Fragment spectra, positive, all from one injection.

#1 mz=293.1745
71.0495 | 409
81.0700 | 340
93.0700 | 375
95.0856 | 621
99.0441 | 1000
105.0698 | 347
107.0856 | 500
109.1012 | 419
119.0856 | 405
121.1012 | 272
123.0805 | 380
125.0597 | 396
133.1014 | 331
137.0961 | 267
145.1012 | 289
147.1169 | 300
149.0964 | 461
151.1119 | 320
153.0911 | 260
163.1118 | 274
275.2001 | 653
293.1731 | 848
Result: The ion is C17H25O4+. A better scan would help confirm this. It comes off at 3.9 min.
Annotated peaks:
- 71.0495 C4H7O+
- 81.0700 C6H9+
- 93.0700 C7H9+
- 95.0856 C7H11+
- 99.0441 C5H7O2+
- 105.0698 C8H9+
- 107.0856 C8H11+
- 109.1012 C8H13+
- 119.0856 C9H11+
- 125.0597 C7H9O2+
- 137.0961 C9H13O+
- 145.1012 C11H13+
- 147.1169 C11H15+
- 149.0964 C10H13O+
- 151.1119 C10H15O+
- 153.0911 C9H13O2+
- 163.1118 C11H15O+
- 293.1731 precursor

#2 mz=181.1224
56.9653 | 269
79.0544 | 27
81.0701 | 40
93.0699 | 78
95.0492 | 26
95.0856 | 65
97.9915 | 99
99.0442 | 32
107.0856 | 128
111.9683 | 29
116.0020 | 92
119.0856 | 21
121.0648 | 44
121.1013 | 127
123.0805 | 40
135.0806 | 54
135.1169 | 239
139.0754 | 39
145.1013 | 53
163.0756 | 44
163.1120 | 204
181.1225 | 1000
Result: [M+H]+ of C11H16O2; best candidate, uncertain: Dihydroactinidiolide, CC1(C)CCCC2(C)OC(=O)C=C12. It comes off at 3.9 min.
Annotated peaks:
- 79.0544 C6H7+
- 81.0701 C6H9+
- 93.0699 C7H9+ loss of C4H8O2
- 95.0492 C6H7O+ loss of C5H10O
- 95.0856 C7H11+ loss of C4H6O2
- 99.0442 C5H7O2+ loss of C6H10
- 107.0856 C8H11+ loss of C3H6O2
- 119.0856 C9H11+ loss of C2H6O2
- 121.0648 C8H9O+ loss of C3H8O
- 135.1169 C10H15+ loss of CH2O2
- 139.0754 C8H11O2+ loss of C3H6
- 145.1013 C11H13+ loss of 2 H2O
- 163.1120 C11H15O+ loss of H2O
- 181.1225 precursor
Possible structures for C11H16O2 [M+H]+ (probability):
- Dihydroactinidiolide, CC1(C)CCCC2(C)OC(=O)C=C12, p=53%
- 6,6,8-trimethyl-2-oxabicyclo[3.3.1]non-7-en-3-one, CC1=CC(C)(C)C2CC(=O)OC1C2, p=3%
- 5-(but-3-en-1-yl)-3-propylfuran-2(5H)-one, C=CCCC1C=C(CCC)C(=O)O1, p=3%
- not listed, p=41%

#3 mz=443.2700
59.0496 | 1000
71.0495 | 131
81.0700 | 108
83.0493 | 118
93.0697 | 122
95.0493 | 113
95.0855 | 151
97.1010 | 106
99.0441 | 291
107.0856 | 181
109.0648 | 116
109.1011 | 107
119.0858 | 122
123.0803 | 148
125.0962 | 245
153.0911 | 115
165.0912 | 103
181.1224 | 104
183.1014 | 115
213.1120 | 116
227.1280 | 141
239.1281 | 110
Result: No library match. Formula: undetermined. Fragments with one fitting formula: 119.0858 C9H11+, 109.1011 C8H13+, 107.0856 C8H11+, 97.1010 C7H13+, 95.0855 C7H11+, 93.0697 C7H9+, 81.0700 C6H9+, 71.0495 C4H7O+, 59.0496 C3H7O+. It comes off at 3.9 min.

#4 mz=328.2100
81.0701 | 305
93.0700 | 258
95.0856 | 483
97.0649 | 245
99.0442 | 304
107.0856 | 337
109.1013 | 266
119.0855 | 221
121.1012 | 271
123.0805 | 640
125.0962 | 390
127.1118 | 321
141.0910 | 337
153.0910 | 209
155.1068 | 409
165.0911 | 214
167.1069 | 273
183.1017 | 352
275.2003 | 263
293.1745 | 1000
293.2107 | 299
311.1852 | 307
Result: Tentative composition C17H30NO5+. Another ion of the same compound would help confirm this. It comes off at 4.0 min.
Annotated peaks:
- 81.0701 C6H9+
- 93.0700 C7H9+
- 95.0856 C7H11+
- 97.0649 C6H9O+
- 99.0442 C5H7O2+
- 107.0856 C8H11+
- 109.1013 C8H13+
- 119.0855 C9H11+
- 127.1118 C8H15O+
- 141.0910 C8H13O2+
- 153.0910 C9H13O2+
- 155.1068 C9H15O2+
- 165.0911 C10H13O2+
- 167.1069 C10H15O2+
- 183.1017 C10H15O3+
- 293.1745 C17H25O4+ loss of H2O + NH3
- 311.1852 C17H27O5+ loss of NH3

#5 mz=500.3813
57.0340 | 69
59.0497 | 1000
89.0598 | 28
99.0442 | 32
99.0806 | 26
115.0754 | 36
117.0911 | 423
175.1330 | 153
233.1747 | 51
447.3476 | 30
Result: Likely PPG (8), CC(O)COC(C)COC(C)COC(C)COC(C)COC(C)COC(C)COC(C)CO (C24H50O9, [M+NH4]+). Likely class: Organooxygen compounds. It comes off at 3.8 min.
Annotated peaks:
- 57.0340 C3H5O+
- 59.0497 C3H7O+
- 117.0911 C6H13O2+
- 175.1330 C9H19O3+
- 233.1747 C12H25O4+
Possible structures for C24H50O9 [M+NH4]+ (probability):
- PPG (8), CC(O)COC(C)COC(C)COC(C)COC(C)COC(C)COC(C)COC(C)CO, p=71%
- CC(O)COC(C)COC(C)COC(C)COCC(C)OCC(C)OCC(C)OCC(C)O, p=6%
- not listed, p=23%

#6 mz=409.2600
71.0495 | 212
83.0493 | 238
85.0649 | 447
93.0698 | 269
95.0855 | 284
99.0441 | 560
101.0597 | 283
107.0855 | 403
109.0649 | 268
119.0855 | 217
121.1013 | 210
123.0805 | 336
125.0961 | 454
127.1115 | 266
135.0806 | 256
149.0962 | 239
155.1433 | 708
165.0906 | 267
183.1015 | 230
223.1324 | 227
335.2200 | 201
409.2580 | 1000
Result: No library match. Tentative formulas, best first: C23H37O6+ (score 0.55, explains 100%); C24H33N4O2+ (score 0.35, explains 100%). If right, neutral C23H36O6, [M+H]+. Assuming C23H37O6+: assigned ions: 335.2200 C20H31O4+, 223.1324 C13H19O3+, 183.1015 C10H15O3+, 165.0906 C10H13O2+, 155.1433 C10H19O+, 149.0962 C10H13O+, 127.1115 C8H15O+, 119.0855 C9H11+, 109.0649 C7H9O+, 107.0855 C8H11+, 101.0597 C5H9O2+, 99.0441 C5H7O2+, 95.0855 C7H11+, 93.0698 C7H9+, 85.0649 C5H9O+, 83.0493 C5H7O+, 71.0495 C4H7O+. It comes off at 3.9 min.

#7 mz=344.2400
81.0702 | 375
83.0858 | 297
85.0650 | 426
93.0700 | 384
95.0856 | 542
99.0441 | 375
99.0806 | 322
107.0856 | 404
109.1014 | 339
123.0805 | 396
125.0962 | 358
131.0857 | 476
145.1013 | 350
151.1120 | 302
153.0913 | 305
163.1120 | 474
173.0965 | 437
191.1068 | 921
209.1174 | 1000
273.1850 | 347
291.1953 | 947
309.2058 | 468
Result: The ion is C16H35NNaO5+. Another ion of the same compound would help confirm this. It comes off at 3.8 min.
Annotated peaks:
- 81.0702 C6H9+
- 83.0858 C6H11+
- 85.0650 C5H9O+
- 93.0700 C7H9+
- 95.0856 C7H11+
- 99.0441 C5H7O2+
- 99.0806 C6H11O+
- 107.0856 C8H11+
- 109.1014 C8H13+
- 131.0857 C10H11+
- 145.1013 C11H13+
- 151.1120 C10H15O+
- 153.0913 C9H13O2+
- 163.1120 C11H15O+

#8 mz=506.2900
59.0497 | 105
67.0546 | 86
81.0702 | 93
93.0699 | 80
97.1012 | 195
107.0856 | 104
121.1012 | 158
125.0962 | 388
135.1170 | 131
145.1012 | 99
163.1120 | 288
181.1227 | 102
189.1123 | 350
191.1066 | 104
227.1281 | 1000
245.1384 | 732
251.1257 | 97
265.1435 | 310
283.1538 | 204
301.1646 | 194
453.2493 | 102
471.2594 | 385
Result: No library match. Formula: undetermined. Fragments with one fitting formula: 145.1012 C11H13+, 135.1170 C10H15+, 107.0856 C8H11+, 97.1012 C7H13+, 93.0699 C7H9+, 81.0702 C6H9+, 67.0546 C5H7+, 59.0497 C3H7O+. It comes off at 3.9 min.

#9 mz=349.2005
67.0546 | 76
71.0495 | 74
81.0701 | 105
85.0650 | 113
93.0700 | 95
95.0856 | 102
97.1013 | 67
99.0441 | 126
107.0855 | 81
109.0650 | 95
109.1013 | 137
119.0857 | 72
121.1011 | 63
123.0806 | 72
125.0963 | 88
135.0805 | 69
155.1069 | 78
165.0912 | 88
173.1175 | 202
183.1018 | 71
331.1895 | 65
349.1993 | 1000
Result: The ion is C20H29O5+. A better scan would help confirm this. It comes off at 3.9 min.
Annotated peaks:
- 67.0546 C5H7+
- 71.0495 C4H7O+
- 81.0701 C6H9+
- 85.0650 C5H9O+
- 93.0700 C7H9+
- 95.0856 C7H11+
- 97.1013 C7H13+
- 99.0441 C5H7O2+
- 107.0855 C8H11+
- 109.0650 C7H9O+
- 109.1013 C8H13+
- 119.0857 C9H11+
- 155.1069 C9H15O2+
- 165.0912 C10H13O2+
- 173.1175 C9H17O3+
- 183.1018 C10H15O3+
- 331.1895 C20H27O4+ loss of H2O
- 349.1993 precursor

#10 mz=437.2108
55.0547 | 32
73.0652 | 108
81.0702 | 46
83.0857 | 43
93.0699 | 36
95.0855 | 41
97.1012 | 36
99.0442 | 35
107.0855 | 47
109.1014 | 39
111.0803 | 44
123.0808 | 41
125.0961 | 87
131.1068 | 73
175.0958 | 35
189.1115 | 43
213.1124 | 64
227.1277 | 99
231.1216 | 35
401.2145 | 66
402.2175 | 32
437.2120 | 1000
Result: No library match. Tentative formulas, best first: C22H33N2O5S+ (score 0.17, explains 94%). Fragments with one fitting formula: 109.1014 C8H13+, 107.0855 C8H11+, 97.1012 C7H13+, 95.0855 C7H11+, 93.0699 C7H9+, 83.0857 C6H11+, 81.0702 C6H9+, 73.0652 C4H9O+, 55.0547 C4H7+. It comes off at 3.8 min.

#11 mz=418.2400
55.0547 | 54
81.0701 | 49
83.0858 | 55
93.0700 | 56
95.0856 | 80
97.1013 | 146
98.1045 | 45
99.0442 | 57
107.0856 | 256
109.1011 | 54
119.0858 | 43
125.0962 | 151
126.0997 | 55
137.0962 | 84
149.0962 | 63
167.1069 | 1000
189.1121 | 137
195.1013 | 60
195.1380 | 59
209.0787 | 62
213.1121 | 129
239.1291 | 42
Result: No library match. Tentative formulas, best first: C18H37NNaO8+ (score 0.09, explains 93%). Fragments with one fitting formula: 109.1011 C8H13+, 107.0856 C8H11+, 97.1013 C7H13+, 95.0856 C7H11+, 93.0700 C7H9+, 83.0858 C6H11+, 55.0547 C4H7+. It comes off at 4.0 min.

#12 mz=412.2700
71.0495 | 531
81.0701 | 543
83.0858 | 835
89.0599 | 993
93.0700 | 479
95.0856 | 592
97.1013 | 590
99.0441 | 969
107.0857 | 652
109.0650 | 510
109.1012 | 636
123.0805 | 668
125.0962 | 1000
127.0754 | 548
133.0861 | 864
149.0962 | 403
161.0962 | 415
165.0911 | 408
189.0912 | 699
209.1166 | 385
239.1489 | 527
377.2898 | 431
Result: Tentative composition C22H38NO6+. It comes off at 3.9 min.
Annotated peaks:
- 71.0495 C4H7O+
- 81.0701 C6H9+
- 83.0858 C6H11+
- 93.0700 C7H9+
- 95.0856 C7H11+
- 97.1013 C7H13+
- 99.0441 C5H7O2+
- 107.0857 C8H11+
- 109.0650 C7H9O+
- 109.1012 C8H13+
- 127.0754 C7H11O2+
- 149.0962 C10H13O+
- 161.0962 C11H13O+
- 165.0911 C10H13O2+
- 189.0912 C12H13O2+
- 209.1166 C12H17O3+
- 239.1489 C10H23O6+

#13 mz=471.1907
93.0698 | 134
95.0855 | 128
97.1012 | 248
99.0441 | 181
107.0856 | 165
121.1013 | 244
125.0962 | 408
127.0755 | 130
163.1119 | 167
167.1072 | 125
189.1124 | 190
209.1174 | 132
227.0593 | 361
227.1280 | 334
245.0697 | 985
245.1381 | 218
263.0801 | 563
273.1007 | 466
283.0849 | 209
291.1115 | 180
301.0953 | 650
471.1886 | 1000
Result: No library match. Formula: undetermined. Fragments with one fitting formula: 107.0856 C8H11+, 97.1012 C7H13+, 95.0855 C7H11+, 93.0698 C7H9+. It comes off at 4.0 min.

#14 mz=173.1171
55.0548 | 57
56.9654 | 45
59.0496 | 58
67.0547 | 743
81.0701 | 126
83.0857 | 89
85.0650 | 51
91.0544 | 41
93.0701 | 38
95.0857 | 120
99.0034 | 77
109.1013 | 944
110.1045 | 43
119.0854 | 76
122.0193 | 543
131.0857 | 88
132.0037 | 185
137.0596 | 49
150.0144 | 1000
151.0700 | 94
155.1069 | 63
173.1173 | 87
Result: C9H17O3+; most likely C9H16O3 as [M+H]+. No structure assigned. It comes off at 3.8 min.
Annotated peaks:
- 55.0548 C4H7+
- 59.0496 C3H7O+
- 67.0547 C5H7+
- 81.0701 C6H9+ loss of C3H8O3
- 83.0857 C6H11+ loss of C3H6O3
- 85.0650 C5H9O+ loss of C4H8O2
- 91.0544 C7H7+ loss of C2H10O3
- 95.0857 C7H11+ loss of C2H6O3
- 109.1013 C8H13+ loss of CH2O2 + H2O
- 119.0854 C9H11+ loss of 3 H2O
- 155.1069 C9H15O2+ loss of H2O
- 173.1173 precursor
Possible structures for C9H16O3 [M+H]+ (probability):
- FA 9:1+1O, O=CCCCCCCCC(=O)O, p=11%
- not listed, p=89%

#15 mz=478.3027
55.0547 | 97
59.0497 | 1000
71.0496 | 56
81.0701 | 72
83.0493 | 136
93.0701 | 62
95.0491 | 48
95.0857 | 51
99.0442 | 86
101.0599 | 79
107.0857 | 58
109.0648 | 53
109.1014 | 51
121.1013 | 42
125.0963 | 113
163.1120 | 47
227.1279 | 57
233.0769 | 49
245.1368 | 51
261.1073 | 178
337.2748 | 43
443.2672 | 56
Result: C23H44NO9+; most likely C23H40O9 as [M+NH4]+. No structure assigned. It comes off at 4.0 min.
Annotated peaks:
- 55.0547 C4H7+
- 59.0497 C3H7O+
- 71.0496 C4H7O+
- 81.0701 C6H9+
- 83.0493 C5H7O+
- 93.0701 C7H9+
- 95.0491 C6H7O+
- 95.0857 C7H11+
- 99.0442 C5H7O2+
- 101.0599 C5H9O2+
- 107.0857 C8H11+
- 109.0648 C7H9O+
- 109.1014 C8H13+
- 163.1120 C11H15O+
- 227.1279 C12H19O4+
- 337.2748 C21H37O3+

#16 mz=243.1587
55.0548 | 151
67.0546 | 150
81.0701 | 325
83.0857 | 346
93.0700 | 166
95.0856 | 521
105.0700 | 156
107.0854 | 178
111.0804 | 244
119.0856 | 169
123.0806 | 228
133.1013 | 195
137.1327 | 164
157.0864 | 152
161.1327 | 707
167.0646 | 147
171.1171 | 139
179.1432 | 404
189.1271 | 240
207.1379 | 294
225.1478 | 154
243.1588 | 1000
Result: C13H23O4+; most likely C13H22O4 as [M+H]+. No structure assigned. Likely class: Fatty Acyls. It comes off at 3.9 min.
Annotated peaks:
- 55.0548 C4H7+
- 67.0546 C5H7+
- 81.0701 C6H9+
- 83.0857 C6H11+
- 93.0700 C7H9+
- 95.0856 C7H11+
- 105.0700 C8H9+
- 107.0854 C8H11+
- 111.0804 C7H11O+
- 119.0856 C9H11+
- 137.1327 C10H17+
- 157.0864 C8H13O3+ loss of C5H10O
- 161.1327 C12H17+ loss of CH6O4
- 171.1171 C13H15+ loss of H8O4
- 179.1432 C12H19O+ loss of CH2O2 + H2O
- 189.1271 C13H17O+ loss of 3 H2O
- 207.1379 C13H19O2+ loss of 2 H2O
- 225.1478 C13H21O3+ loss of H2O
- 243.1588 precursor

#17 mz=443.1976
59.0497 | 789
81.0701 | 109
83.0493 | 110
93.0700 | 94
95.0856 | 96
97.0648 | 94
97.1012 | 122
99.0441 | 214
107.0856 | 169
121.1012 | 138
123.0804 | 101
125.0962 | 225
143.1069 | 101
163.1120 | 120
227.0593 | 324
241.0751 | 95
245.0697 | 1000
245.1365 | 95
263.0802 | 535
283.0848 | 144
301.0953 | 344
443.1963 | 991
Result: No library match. Formula: undetermined. Fragments with one fitting formula: 107.0856 C8H11+, 97.1012 C7H13+, 95.0856 C7H11+, 93.0700 C7H9+, 81.0701 C6H9+, 59.0497 C3H7O+. It comes off at 3.8 min.

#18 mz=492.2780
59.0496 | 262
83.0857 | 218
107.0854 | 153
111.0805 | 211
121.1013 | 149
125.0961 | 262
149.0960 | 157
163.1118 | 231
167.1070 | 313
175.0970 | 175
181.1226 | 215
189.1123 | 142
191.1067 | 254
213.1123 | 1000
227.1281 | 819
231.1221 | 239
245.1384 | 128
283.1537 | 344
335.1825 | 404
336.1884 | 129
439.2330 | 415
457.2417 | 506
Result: Tentative composition C23H42NO10+. It comes off at 3.9 min.
Annotated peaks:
- 59.0496 C3H7O+
- 83.0857 C6H11+
- 107.0854 C8H11+
- 111.0805 C7H11O+
- 149.0960 C10H13O+
- 163.1118 C11H15O+
- 167.1070 C10H15O2+
- 175.0970 C8H15O4+
- 181.1226 C11H17O2+
- 189.1123 C9H17O4+
- 191.1067 C12H15O2+
- 213.1123 C11H17O4+
- 227.1281 C12H19O4+
- 231.1221 C11H19O5+
- 245.1384 C12H21O5+
- 283.1537 C15H23O5+
- 439.2330 C23H35O8+ loss of 2 H2O + NH3
- 457.2417 C23H37O9+ loss of H2O + NH3

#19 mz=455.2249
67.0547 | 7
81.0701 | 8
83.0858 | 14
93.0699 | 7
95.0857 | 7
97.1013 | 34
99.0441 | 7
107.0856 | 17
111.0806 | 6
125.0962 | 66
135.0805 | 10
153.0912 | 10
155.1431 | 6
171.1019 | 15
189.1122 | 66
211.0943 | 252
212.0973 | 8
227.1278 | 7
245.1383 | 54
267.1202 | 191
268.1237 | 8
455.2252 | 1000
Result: Tentative composition C21H36NaO9+. It comes off at 3.9 min.
Annotated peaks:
- 83.0858 C6H11+
- 97.1013 C7H13+
- 107.0856 C8H11+
- 153.0912 C9H13O2+
- 171.1019 C9H15O3+
- 189.1122 C9H17O4+
- 211.0943 C9H16NaO4+
- 245.1383 C12H21O5+
- 267.1202 C12H20NaO5+
- 455.2252 precursor

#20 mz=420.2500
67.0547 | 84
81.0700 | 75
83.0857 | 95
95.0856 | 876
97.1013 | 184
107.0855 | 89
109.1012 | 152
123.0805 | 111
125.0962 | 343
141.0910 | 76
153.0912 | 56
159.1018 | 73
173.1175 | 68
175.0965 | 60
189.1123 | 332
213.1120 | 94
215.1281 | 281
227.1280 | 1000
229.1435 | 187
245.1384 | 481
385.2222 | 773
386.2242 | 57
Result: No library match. Formula: undetermined. Fragments with one fitting formula: 109.1012 C8H13+, 107.0855 C8H11+, 97.1013 C7H13+, 95.0856 C7H11+, 83.0857 C6H11+, 81.0700 C6H9+, 67.0547 C5H7+. It comes off at 3.9 min.

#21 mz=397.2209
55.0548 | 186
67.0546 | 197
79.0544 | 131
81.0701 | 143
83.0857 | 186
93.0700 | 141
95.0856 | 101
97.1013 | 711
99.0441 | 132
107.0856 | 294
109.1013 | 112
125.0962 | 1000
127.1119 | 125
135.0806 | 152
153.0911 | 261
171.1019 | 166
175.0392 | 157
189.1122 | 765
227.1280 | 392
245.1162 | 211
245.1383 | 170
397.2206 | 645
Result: Tentative composition C19H34NaO7+. Another ion of the same compound would help confirm this. It comes off at 3.9 min.
Annotated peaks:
- 55.0548 C4H7+
- 67.0546 C5H7+
- 79.0544 C6H7+
- 81.0701 C6H9+
- 83.0857 C6H11+
- 93.0700 C7H9+
- 95.0856 C7H11+
- 97.1013 C7H13+
- 99.0441 C5H7O2+
- 107.0856 C8H11+
- 109.1013 C8H13+
- 127.1119 C8H15O+
- 153.0911 C9H13O2+
- 171.1019 C9H15O3+
- 175.0392 C10H7O3+
- 189.1122 C9H17O4+
- 227.1280 C12H19O4+
- 245.1383 C12H21O5+
- 397.2206 precursor

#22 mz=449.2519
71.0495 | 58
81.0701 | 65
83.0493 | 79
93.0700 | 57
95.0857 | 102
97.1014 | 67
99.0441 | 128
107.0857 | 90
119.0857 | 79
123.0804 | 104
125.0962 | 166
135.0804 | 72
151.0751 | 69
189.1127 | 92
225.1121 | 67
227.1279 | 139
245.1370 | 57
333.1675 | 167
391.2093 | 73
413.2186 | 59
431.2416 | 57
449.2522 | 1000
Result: Tentative composition C25H37O7+. A better scan would help confirm this. It comes off at 3.9 min.
Annotated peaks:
- 71.0495 C4H7O+
- 81.0701 C6H9+
- 83.0493 C5H7O+
- 93.0700 C7H9+
- 95.0857 C7H11+
- 97.1014 C7H13+
- 99.0441 C5H7O2+
- 107.0857 C8H11+
- 119.0857 C9H11+
- 151.0751 C9H11O2+
- 189.1127 C9H17O4+
- 225.1121 C12H17O4+
- 227.1279 C12H19O4+
- 245.1370 C12H21O5+
- 431.2416 C25H35O6+ loss of H2O
- 449.2522 precursor

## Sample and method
Organism: Homo sapiens
Acquired on: Q Exactive
Method: C18 positive ESI, Q Exactive
Clinical group: healthy
Extract: ethanol-water (9:1)
Material: nasal cavity
Study: Amerindians UrbanizationGradient
